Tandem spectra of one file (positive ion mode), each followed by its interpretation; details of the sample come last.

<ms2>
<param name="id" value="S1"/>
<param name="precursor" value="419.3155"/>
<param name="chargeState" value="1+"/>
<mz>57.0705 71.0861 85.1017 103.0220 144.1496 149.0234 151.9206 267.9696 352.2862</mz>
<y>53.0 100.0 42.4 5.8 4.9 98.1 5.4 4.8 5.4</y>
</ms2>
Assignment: By mass alone: 149.0234 C8H5O3+, 85.1017 C6H13+, 71.0861 C5H11+. Possible markers: 149.0234 (phthalate). Observed at 770 s.

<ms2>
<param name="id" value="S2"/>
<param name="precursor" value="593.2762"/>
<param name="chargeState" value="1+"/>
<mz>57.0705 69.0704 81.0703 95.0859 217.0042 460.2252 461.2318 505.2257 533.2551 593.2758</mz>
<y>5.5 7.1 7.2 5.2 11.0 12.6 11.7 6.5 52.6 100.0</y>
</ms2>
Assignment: By mass alone: 95.0859 C7H11+, 81.0703 C6H9+, 69.0704 C5H9+, 57.0705 C4H9+. Observed at 772 s.

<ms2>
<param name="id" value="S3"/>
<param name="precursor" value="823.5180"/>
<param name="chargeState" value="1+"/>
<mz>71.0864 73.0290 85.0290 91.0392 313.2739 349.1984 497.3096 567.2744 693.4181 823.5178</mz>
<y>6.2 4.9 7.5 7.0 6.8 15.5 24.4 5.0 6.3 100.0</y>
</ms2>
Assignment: By mass alone: 91.0392 C3H7O3+, 85.0290 C4H5O2+, 73.0290 C3H5O2+. Observed at 756 s.

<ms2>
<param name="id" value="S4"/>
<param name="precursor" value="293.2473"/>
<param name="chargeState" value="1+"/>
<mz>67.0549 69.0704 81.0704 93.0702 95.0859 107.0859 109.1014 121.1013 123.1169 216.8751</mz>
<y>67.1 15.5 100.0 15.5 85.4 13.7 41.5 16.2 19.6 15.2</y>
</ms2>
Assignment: Tentatively the lipid FA 18:3 methyl ester (C19H32O2, [M+H]+). (p = 0.84). Observed at 738 s.
Peak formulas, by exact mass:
  m/z 123.1169 C9H15+ (C10H18O2 lost)
  m/z 121.1013 C9H13+ (C10H20O2 lost)
  m/z 109.1014 C8H13+ (C11H20O2 lost)
  m/z 107.0859 C8H11+ (C11H22O2 lost)
  m/z 95.0859 C7H11+ (C12H22O2 lost)
  m/z 93.0702 C7H9+
  m/z 81.0704 C6H9+
  m/z 69.0704 C5H9+
  m/z 67.0549 C5H7+

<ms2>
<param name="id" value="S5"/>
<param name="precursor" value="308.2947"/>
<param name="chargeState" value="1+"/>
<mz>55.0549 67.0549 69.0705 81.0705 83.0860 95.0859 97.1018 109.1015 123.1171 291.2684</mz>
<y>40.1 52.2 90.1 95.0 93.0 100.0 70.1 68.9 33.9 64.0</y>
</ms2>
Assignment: Tentatively the lipid FA 20:2 amide (C20H37NO, [M+H]+). (p = 0.50). Observed at 766 s.
Peak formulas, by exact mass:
  m/z 291.2684 C20H35O+ (NH3 lost)
  m/z 123.1171 C9H15+ (C11H23NO lost)
  m/z 109.1015 C8H13+ (C12H25NO lost)
  m/z 97.1018 C7H13+
  m/z 95.0859 C7H11+
  m/z 83.0860 C6H11+
  m/z 81.0705 C6H9+
  m/z 69.0705 C5H9+
  m/z 67.0549 C5H7+
  m/z 55.0549 C4H7+

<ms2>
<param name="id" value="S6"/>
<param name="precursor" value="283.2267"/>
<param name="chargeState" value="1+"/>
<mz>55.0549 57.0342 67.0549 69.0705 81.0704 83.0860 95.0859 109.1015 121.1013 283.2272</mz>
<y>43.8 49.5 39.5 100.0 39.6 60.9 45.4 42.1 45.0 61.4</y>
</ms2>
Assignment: C17H31O3+; most likely C17H32O4 as [M+H-H2O]+. No structure assigned. Likely class: Glycerolipids. (p = 0.81). Observed at 744 s.
Peak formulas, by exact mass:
  m/z 283.2272 C17H31O3+ precursor
  m/z 121.1013 C9H13+ (C8H18O3 lost)
  m/z 109.1015 C8H13+ (C9H18O3 lost)
  m/z 95.0859 C7H11+ (C10H20O3 lost)
  m/z 83.0860 C6H11+
  m/z 81.0704 C6H9+
  m/z 69.0705 C5H9+
  m/z 67.0549 C5H7+
  m/z 57.0342 C3H5O+
  m/z 55.0549 C4H7+

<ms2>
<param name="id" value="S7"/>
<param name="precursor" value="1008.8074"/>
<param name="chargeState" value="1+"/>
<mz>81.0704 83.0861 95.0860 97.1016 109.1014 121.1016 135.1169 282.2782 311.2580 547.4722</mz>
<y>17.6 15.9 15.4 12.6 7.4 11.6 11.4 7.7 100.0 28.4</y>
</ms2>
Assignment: By mass alone: 135.1169 C10H15+, 121.1016 C9H13+, 109.1014 C8H13+, 97.1016 C7H13+, 95.0860 C7H11+, 83.0861 C6H11+, 81.0704 C6H9+. Observed at 758 s.

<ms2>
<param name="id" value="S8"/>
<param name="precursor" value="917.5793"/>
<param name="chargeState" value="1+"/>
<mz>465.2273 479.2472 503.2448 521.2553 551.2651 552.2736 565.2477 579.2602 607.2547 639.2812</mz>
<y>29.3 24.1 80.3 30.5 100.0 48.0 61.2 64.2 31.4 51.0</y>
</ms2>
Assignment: Ion formula probably C56H77N4O7+. (p = 0.54). Observed at 769 s.
Ranked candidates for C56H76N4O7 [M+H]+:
  C=Cc1c(C)c2cc3nc(c4c5nc(cc6[nH]c(cc1[nH]2)c(C)c6CC)C(C)=C5C(=O)OC4(OC)C(=O)OC)C(CCC(=O)OCC=C(C)CCCC(C)CCCC(C)CCCC(C)C)C3C (0.27)
  C=Cc1c2[nH]c(c1C)C=C1N=C(C(=C(O)C(=O)OC)C3=NC(=CC4=NC(=C2)C(C)=C4CC)C(C)=C3C(=O)OC)C(CCC(=O)OCC=C(C)CCCC(C)CCCC(C)CCCC(C)C)C1C (0.04)
  not listed (0.69)
Peak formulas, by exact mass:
  m/z 552.2736 C30H38N3O7+
  m/z 551.2651 C30H37N3O7+•
  m/z 479.2472 C32H33NO3+•
  m/z 465.2273 C26H31N3O5+•

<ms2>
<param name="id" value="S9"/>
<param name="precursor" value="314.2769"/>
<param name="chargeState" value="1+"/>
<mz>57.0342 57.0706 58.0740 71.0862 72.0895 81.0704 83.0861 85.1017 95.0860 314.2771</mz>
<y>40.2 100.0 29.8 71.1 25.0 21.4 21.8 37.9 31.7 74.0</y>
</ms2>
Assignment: By mass alone: 95.0860 C7H11+, 85.1017 C6H13+, 83.0861 C6H11+, 81.0704 C6H9+, 71.0862 C5H11+. Observed at 733 s.

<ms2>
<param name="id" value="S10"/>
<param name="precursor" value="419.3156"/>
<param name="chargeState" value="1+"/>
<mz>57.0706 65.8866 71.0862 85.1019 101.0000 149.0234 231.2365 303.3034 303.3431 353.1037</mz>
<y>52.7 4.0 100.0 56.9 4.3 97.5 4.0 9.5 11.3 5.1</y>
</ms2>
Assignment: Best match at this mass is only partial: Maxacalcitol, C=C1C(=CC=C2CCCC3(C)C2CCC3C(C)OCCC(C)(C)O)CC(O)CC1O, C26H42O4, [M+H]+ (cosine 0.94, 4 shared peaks). Tentative formulas, best first: C26H43O4+ (55% of fragment height). The first would be C26H42O4 as [M+H]+. If C26H43O4+: peaks explained: 149.0234 C8H5O3+, 85.1019 C6H13+, 71.0862 C5H11+, 57.0706 C4H9+. Observed at 753 s.

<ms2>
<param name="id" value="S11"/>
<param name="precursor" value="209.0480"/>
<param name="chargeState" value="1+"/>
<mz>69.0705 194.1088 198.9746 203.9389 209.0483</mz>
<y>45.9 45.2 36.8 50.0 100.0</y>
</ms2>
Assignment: Likely inorganic or metal-containing ion. A better scan would help confirm this. (p = 0.78). Observed at 725 s.

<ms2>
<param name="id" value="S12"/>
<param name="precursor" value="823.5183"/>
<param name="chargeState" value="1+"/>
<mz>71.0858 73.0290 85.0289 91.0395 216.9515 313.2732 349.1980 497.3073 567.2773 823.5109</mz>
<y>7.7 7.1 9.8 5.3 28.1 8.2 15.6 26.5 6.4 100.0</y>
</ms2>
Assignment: By mass alone: 91.0395 C3H7O3+, 85.0289 C4H5O2+, 73.0290 C3H5O2+, 71.0858 C5H11+. Observed at 768 s.

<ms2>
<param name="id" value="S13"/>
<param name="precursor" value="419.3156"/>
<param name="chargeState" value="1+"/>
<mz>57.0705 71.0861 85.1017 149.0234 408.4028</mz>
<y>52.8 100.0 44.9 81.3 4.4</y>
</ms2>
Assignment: By mass alone: 149.0234 C8H5O3+, 85.1017 C6H13+, 71.0861 C5H11+. Possible markers: 149.0234 (phthalate). Observed at 764 s.

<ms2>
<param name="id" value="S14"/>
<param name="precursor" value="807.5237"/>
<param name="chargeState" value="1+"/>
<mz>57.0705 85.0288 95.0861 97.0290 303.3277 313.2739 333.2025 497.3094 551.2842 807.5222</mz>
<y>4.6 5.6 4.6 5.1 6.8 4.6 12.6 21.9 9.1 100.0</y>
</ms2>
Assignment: Ion formula probably C43H76NaO12+. (p = 0.69). Observed at 776 s.
Peak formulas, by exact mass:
  m/z 807.5222 C43H76NaO12+ precursor
  m/z 551.2842 C27H44NaO10+
  m/z 497.3094 C25H46NaO8+
  m/z 313.2739 C19H37O3+
  m/z 97.0290 C5H5O2+
  m/z 95.0861 C7H11+
  m/z 85.0288 C4H5O2+
  m/z 57.0705 C4H9+

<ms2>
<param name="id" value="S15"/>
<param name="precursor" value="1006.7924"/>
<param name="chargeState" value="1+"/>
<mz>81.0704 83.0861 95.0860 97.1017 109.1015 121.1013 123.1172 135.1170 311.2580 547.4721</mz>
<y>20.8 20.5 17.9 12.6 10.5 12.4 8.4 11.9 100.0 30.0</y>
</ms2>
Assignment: By mass alone: 135.1170 C10H15+, 123.1172 C9H15+, 121.1013 C9H13+, 109.1015 C8H13+, 97.1017 C7H13+, 95.0860 C7H11+, 83.0861 C6H11+, 81.0704 C6H9+. Observed at 739 s.

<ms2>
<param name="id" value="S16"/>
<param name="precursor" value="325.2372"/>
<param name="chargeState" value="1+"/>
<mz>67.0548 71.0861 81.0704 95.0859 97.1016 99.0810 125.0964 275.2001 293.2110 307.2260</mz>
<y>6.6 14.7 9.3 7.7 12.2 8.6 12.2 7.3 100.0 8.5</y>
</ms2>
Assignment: The ion is C19H33O4+. Observed at 722 s.

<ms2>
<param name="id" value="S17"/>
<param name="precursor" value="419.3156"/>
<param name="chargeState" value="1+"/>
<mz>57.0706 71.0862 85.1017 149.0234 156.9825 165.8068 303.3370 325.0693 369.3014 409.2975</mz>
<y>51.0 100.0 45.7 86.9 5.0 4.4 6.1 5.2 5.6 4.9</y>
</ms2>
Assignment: By mass alone: 149.0234 C8H5O3+, 85.1017 C6H13+, 71.0862 C5H11+. Possible markers: 149.0234 (phthalate). Observed at 758 s.

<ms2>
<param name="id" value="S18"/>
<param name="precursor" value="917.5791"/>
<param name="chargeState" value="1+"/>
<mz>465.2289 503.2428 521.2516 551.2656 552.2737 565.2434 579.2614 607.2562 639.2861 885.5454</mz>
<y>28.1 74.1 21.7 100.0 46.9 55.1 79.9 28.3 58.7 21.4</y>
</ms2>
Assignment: Ion formula probably C56H77N4O7+. (p = 0.54). Observed at 781 s.
Ranked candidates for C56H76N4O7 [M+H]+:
  C=Cc1c(C)c2cc3nc(c4c5nc(cc6[nH]c(cc1[nH]2)c(C)c6CC)C(C)=C5C(=O)OC4(OC)C(=O)OC)C(CCC(=O)OCC=C(C)CCCC(C)CCCC(C)CCCC(C)C)C3C (0.27)
  C=Cc1c2[nH]c(c1C)C=C1N=C(C(=C(O)C(=O)OC)C3=NC(=CC4=NC(=C2)C(C)=C4CC)C(C)=C3C(=O)OC)C(CCC(=O)OCC=C(C)CCCC(C)CCCC(C)CCCC(C)C)C1C (0.04)
  not listed (0.69)
Peak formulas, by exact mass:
  m/z 607.2562 C35H35N4O6+
  m/z 579.2614 C34H35N4O5+
  m/z 552.2737 C30H38N3O7+
  m/z 551.2656 C33H35N4O4+
  m/z 503.2428 C29H33N3O5+•

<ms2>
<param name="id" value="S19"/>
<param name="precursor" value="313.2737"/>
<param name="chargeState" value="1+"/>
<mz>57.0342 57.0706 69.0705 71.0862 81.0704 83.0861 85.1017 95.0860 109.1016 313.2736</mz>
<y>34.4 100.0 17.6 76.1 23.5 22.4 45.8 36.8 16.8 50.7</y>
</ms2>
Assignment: Probably MG 16:0, C19H38O4, as [M+H-H2O]+. (p = 0.84). Observed at 775 s.
Peak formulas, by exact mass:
  m/z 313.2736 C19H37O3+ precursor
  m/z 109.1016 C8H13+
  m/z 95.0860 C7H11+
  m/z 85.1017 C6H13+
  m/z 83.0861 C6H11+
  m/z 81.0704 C6H9+
  m/z 71.0862 C5H11+
  m/z 69.0705 C5H9+
  m/z 57.0706 C4H9+
  m/z 57.0342 C3H5O+

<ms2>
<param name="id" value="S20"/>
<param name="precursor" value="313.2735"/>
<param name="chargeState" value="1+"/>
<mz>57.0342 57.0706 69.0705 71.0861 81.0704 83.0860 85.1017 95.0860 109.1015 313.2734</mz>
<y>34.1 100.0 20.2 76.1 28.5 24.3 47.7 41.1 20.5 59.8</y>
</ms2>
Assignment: Probably MG 16:0, C19H38O4, as [M+H-H2O]+. (p = 0.84). Observed at 780 s.
Peak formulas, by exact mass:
  m/z 313.2734 C19H37O3+ precursor
  m/z 109.1015 C8H13+
  m/z 95.0860 C7H11+
  m/z 85.1017 C6H13+
  m/z 83.0860 C6H11+
  m/z 81.0704 C6H9+
  m/z 71.0861 C5H11+
  m/z 69.0705 C5H9+
  m/z 57.0706 C4H9+
  m/z 57.0342 C3H5O+

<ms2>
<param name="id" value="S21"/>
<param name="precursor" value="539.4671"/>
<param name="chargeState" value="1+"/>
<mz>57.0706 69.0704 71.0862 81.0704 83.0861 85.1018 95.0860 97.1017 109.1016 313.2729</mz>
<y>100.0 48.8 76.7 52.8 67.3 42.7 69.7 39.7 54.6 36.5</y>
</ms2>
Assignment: C33H63O5+; most likely C33H62O5 as [M+H]+. No structure assigned. Likely class: Glycerolipids. (p = 0.90). Observed at 741 s.
Peak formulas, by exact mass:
  m/z 109.1016 C8H13+
  m/z 97.1017 C7H13+
  m/z 95.0860 C7H11+
  m/z 85.1018 C6H13+
  m/z 83.0861 C6H11+
  m/z 81.0704 C6H9+
  m/z 71.0862 C5H11+
  m/z 69.0704 C5H9+
  m/z 57.0706 C4H9+

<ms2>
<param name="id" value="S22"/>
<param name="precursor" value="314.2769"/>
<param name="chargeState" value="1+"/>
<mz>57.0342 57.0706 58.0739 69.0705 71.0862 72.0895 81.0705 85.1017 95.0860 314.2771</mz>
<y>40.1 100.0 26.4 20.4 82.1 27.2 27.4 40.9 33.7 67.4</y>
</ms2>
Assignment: By mass alone: 95.0860 C7H11+, 85.1017 C6H13+, 81.0705 C6H9+, 71.0862 C5H11+, 69.0705 C5H9+. Observed at 762 s.

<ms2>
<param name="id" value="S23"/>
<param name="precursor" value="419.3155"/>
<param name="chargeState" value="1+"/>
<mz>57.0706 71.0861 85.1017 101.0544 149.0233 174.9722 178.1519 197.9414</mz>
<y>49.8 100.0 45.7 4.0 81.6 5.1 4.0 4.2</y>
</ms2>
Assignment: By mass alone: 85.1017 C6H13+, 71.0861 C5H11+. Observed at 724 s.

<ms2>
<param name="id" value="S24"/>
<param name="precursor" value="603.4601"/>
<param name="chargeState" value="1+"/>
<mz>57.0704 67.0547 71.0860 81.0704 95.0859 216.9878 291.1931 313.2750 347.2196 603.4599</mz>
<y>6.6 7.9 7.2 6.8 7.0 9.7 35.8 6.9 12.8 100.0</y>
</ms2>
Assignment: Ion formula probably C35H64NaO6+. The call may need more than this one scan. (p = 0.53). Observed at 778 s.
Peak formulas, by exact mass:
  m/z 603.4599 C35H64NaO6+ precursor
  m/z 347.2196 C19H32NaO4+
  m/z 313.2750 C19H37O3+
  m/z 291.1931 C16H28NaO3+
  m/z 95.0859 C7H11+
  m/z 81.0704 C6H9+
  m/z 71.0860 C5H11+
  m/z 67.0547 C5H7+
  m/z 57.0704 C4H9+

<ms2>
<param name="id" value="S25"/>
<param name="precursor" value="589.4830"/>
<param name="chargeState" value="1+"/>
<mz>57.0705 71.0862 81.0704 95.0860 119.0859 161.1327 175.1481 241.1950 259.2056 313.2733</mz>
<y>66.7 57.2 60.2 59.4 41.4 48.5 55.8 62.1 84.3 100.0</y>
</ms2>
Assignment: The ion is C37H65O5+. Likely class: Glycerolipids. (p = 0.99). Observed at 777 s.
Peak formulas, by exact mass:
  m/z 259.2056 C18H27O+
  m/z 241.1950 C18H25+
  m/z 175.1481 C13H19+
  m/z 161.1327 C12H17+
  m/z 119.0859 C9H11+
  m/z 95.0860 C7H11+
  m/z 81.0704 C6H9+
  m/z 71.0862 C5H11+
  m/z 57.0705 C4H9+

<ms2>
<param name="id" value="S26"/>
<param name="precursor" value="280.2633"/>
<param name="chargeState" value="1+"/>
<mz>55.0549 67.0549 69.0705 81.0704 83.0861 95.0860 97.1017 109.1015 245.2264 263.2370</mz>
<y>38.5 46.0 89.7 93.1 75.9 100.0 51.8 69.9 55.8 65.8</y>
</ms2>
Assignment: Tentatively the lipid FA 18:2 amide (C18H33NO, [M+H]+). (p = 0.66). Observed at 741 s.
Peak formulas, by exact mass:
  m/z 263.2370 C18H31O+ (NH3 lost)
  m/z 245.2264 C18H29+ (H2O + NH3 lost)
  m/z 109.1015 C8H13+ (C10H21NO lost)
  m/z 97.1017 C7H13+ (C11H21NO lost)
  m/z 95.0860 C7H11+ (C11H23NO lost)
  m/z 83.0861 C6H11+ (C12H23NO lost)
  m/z 81.0704 C6H9+ (C12H25NO lost)
  m/z 69.0705 C5H9+
  m/z 67.0549 C5H7+
  m/z 55.0549 C4H7+

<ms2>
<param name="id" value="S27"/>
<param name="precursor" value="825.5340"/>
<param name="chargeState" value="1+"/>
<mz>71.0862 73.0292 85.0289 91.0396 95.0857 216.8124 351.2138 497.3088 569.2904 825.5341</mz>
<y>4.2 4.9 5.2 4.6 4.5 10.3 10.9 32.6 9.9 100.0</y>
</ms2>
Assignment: By mass alone: 95.0857 C7H11+, 91.0396 C3H7O3+, 85.0289 C4H5O2+, 71.0862 C5H11+. Observed at 752 s.

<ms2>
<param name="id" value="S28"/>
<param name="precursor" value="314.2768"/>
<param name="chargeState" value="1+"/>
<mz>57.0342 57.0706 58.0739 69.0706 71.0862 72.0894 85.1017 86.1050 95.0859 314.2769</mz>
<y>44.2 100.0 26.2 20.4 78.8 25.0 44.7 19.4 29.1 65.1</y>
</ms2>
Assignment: By mass alone: 95.0859 C7H11+, 85.1017 C6H13+, 71.0862 C5H11+, 69.0706 C5H9+. Observed at 724 s.

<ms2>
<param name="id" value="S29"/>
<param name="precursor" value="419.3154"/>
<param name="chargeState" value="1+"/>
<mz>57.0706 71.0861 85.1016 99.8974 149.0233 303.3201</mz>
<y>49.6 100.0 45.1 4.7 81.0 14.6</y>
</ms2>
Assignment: By mass alone: 85.1016 C6H13+, 71.0861 C5H11+. Observed at 747 s.

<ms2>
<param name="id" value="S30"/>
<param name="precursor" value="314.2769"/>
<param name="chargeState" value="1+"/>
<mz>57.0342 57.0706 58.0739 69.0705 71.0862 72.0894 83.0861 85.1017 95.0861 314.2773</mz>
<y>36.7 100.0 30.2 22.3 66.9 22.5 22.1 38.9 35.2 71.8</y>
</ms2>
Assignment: Probably MG 16:0, C19H38O4, as [M+H-H2O]+. The selected precursor is its M+1 isotope peak. (p = 0.72). Observed at 750 s.

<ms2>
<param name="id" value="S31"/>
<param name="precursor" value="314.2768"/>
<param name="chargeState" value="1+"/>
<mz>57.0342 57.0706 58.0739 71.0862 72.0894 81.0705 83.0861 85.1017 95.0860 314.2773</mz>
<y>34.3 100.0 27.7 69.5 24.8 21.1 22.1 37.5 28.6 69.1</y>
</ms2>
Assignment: By mass alone: 95.0860 C7H11+, 85.1017 C6H13+, 83.0861 C6H11+, 81.0705 C6H9+, 71.0862 C5H11+. Observed at 740 s.

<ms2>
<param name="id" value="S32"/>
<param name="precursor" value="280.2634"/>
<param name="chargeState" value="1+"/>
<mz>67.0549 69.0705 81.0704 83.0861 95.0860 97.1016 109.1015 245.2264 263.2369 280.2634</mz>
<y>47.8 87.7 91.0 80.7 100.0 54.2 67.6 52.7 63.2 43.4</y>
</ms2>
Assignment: Tentatively the lipid FA 18:2 amide (C18H33NO, [M+H]+). (p = 0.66). Observed at 746 s.
Peak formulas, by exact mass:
  m/z 280.2634 C18H34NO+ precursor
  m/z 263.2369 C18H31O+ (NH3 lost)
  m/z 245.2264 C18H29+ (H2O + NH3 lost)
  m/z 109.1015 C8H13+ (C10H21NO lost)
  m/z 97.1016 C7H13+ (C11H21NO lost)
  m/z 95.0860 C7H11+ (C11H23NO lost)
  m/z 83.0861 C6H11+ (C12H23NO lost)
  m/z 81.0704 C6H9+ (C12H25NO lost)
  m/z 69.0705 C5H9+
  m/z 67.0549 C5H7+

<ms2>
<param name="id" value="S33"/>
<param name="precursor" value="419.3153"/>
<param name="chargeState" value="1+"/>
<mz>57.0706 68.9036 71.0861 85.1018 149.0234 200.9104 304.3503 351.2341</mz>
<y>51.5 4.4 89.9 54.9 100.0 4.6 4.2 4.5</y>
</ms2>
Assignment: Tentative formulas, best first: C26H43O4+ (63% of fragment height). The first would be C26H42O4 as [M+H]+. If C26H43O4+: fragments: 149.0234 C8H5O3+, 85.1018 C6H13+, 71.0861 C5H11+, 57.0706 C4H9+. Observed at 740 s.

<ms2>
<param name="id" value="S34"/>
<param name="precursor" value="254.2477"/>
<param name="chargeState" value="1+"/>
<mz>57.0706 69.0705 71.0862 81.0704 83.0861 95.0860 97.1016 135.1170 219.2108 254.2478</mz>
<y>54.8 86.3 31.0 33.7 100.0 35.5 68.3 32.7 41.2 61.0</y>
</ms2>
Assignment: C16H32NO+; most likely C16H31NO as [M+H]+. No structure assigned. Likely class: Fatty Acyls. (p = 0.75). Observed at 731 s.
Peak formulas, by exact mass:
  m/z 254.2478 C16H32NO+ precursor
  m/z 219.2108 C16H27+ (H2O + NH3 lost)
  m/z 135.1170 C10H15+ (C6H17NO lost)
  m/z 97.1016 C7H13+ (C9H19NO lost)
  m/z 95.0860 C7H11+ (C9H21NO lost)
  m/z 83.0861 C6H11+ (C10H21NO lost)
  m/z 81.0704 C6H9+ (C10H23NO lost)
  m/z 71.0862 C5H11+ (C11H21NO lost)
  m/z 69.0705 C5H9+ (C11H23NO lost)
  m/z 57.0706 C4H9+ (C12H23NO lost)

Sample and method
Species: Synechococcus sp. PCC 7502
Acquired on: Q Exactive HF
Sample: extract: methanol-water (4:1); method: C18 reverse phase, positive ESI, Q Exactive HF; material: cell pellet
Project: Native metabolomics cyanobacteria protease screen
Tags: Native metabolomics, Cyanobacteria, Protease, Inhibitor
